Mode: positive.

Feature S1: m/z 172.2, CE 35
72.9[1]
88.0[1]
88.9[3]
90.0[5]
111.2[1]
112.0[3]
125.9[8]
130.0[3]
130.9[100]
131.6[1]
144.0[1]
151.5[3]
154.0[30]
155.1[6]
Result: Ion formula probably C10H22NO+. This scan alone may not settle the call. RT = 492 s

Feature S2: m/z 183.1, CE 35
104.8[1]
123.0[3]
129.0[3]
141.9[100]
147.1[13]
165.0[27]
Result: The ion is C6H15O6+. This scan alone may not settle the call. The spectrum may be mixed. RT = 492 s

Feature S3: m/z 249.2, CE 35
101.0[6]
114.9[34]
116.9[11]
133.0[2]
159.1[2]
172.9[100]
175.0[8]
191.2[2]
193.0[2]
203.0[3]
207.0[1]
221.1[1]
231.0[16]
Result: The ion is C13H29O4+. This scan alone may not settle the call. RT = 494 s

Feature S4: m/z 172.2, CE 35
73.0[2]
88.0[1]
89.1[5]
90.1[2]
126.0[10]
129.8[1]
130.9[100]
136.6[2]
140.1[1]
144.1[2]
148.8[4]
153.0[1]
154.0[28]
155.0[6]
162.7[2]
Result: Ion formula probably C10H22NO+. This scan alone may not settle the call. RT = 494 s

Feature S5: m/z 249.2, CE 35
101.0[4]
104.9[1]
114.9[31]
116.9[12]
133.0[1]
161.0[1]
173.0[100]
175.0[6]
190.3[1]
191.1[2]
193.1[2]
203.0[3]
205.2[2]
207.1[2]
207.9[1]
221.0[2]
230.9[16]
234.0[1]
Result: The ion is C13H29O4+. This scan alone may not settle the call. RT = 496 s

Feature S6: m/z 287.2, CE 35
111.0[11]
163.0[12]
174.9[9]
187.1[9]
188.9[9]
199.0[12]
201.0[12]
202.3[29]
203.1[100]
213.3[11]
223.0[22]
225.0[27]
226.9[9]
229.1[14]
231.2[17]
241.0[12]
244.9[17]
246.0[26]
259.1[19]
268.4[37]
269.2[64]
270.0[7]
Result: Ion formula probably C16H31O4+. This spectrum alone may not be enough to confirm it. RT = 499 s

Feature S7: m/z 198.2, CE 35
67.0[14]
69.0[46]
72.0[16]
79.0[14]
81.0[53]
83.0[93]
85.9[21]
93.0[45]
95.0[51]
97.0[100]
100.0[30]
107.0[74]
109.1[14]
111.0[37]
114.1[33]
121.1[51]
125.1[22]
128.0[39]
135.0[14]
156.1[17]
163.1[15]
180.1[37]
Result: Ion formula probably C12H24NO+. This scan alone may not settle the call. RT = 499 s

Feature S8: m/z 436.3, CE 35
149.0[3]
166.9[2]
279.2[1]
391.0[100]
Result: Ion formula probably C26H46NO4+. This scan alone may not settle the call. RT = 501 s

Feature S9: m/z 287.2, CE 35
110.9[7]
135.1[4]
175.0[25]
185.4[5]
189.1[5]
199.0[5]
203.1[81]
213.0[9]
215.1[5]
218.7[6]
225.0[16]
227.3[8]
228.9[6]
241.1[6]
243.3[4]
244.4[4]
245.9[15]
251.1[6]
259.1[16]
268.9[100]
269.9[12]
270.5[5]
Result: Ion formula probably C16H31O4+. This spectrum alone may not be enough to confirm it. RT = 502 s

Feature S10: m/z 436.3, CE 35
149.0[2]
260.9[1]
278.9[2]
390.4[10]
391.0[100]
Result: Ion formula probably C26H46NO4+. This scan alone may not settle the call. RT = 503 s

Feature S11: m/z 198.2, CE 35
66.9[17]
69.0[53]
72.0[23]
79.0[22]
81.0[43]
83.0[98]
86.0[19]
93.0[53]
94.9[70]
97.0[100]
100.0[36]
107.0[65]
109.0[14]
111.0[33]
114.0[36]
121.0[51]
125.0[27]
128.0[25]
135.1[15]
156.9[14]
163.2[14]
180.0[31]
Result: Ion formula probably C12H24NO+. This scan alone may not settle the call. RT = 503 s

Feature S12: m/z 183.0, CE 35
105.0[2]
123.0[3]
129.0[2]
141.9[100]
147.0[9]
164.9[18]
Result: Reads as inorganic or metal-containing ion. This scan alone may not settle the call. Confidence 0.77. The spectrum may be mixed. RT = 505 s

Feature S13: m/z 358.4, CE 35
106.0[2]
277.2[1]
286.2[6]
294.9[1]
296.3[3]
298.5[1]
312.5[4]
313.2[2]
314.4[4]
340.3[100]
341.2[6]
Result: Ion formula probably C22H48NO2+. This spectrum alone may not be enough to confirm it. Confidence 0.79. RT = 506 s

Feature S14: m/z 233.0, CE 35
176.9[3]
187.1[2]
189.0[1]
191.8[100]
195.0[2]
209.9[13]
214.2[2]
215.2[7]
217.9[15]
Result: Reads as inorganic or metal-containing ion. This scan alone may not settle the call. Confidence 0.78. RT = 506 s

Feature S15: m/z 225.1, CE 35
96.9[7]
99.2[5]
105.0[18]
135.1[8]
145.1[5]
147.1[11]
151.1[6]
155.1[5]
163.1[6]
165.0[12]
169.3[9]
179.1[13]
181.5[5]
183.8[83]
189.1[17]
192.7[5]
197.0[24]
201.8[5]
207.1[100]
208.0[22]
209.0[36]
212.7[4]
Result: Ion formula probably C8H17O7+. Another ion of the same compound would help confirm this. RT = 508 s

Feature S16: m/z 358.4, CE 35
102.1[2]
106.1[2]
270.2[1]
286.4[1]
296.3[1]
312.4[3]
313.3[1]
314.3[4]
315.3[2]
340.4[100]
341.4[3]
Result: Ion formula probably C22H48NO2+. This spectrum alone may not be enough to confirm it. RT = 508 s

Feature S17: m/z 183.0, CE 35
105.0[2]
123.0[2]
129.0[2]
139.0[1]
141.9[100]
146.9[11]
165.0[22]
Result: Reads as inorganic or metal-containing ion. This scan alone may not settle the call. Confidence 0.77. The spectrum may be mixed. RT = 510 s

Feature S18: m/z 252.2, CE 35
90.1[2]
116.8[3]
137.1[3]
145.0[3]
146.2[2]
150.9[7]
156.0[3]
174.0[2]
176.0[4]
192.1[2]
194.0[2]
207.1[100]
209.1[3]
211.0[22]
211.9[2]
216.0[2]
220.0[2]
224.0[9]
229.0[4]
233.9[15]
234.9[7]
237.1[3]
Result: Ion formula probably C12H30NO4+. This spectrum alone may not be enough to confirm it. RT = 512 s

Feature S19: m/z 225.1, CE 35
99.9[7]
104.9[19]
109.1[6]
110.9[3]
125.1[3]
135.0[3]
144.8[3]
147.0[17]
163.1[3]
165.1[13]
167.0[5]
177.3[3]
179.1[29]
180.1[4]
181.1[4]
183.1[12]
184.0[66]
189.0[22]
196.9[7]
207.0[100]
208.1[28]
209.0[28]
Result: Ion formula probably C8H17O7+. Another ion of the same compound would help confirm this. RT = 513 s

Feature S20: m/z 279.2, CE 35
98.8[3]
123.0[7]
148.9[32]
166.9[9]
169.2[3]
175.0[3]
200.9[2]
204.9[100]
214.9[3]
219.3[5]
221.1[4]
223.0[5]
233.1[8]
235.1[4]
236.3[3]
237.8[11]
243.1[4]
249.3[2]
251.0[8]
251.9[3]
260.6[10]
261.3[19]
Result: Ion formula probably C16H23O4+. This scan alone may not settle the call. RT = 514 s

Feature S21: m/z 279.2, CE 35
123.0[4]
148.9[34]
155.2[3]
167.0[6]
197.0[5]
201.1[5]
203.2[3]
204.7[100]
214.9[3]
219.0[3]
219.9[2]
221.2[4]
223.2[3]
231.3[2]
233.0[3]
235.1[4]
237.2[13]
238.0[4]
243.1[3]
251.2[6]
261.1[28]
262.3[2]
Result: Ion formula probably C16H23O4+. This spectrum alone may not be enough to confirm it. RT = 517 s

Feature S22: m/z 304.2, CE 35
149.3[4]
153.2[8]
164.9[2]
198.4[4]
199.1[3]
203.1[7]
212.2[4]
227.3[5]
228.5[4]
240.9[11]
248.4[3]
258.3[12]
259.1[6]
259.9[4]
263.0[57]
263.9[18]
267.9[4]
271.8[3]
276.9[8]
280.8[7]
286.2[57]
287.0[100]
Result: Ion formula probably C16H34NO4+. This spectrum alone may not be enough to confirm it. RT = 519 s

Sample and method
Listed for the study as a whole: Petroselinum crispum, blank sample
Mass spectrometer: LTQ-FT (Thermo Fisher Scientific)
Sample: organism: Petroselinum crispum; cultivar: Paramount; treatment: greenhouse grown, 15N labeled; tissue: shoot
Title: LC-MS analysis of parsley
Accession: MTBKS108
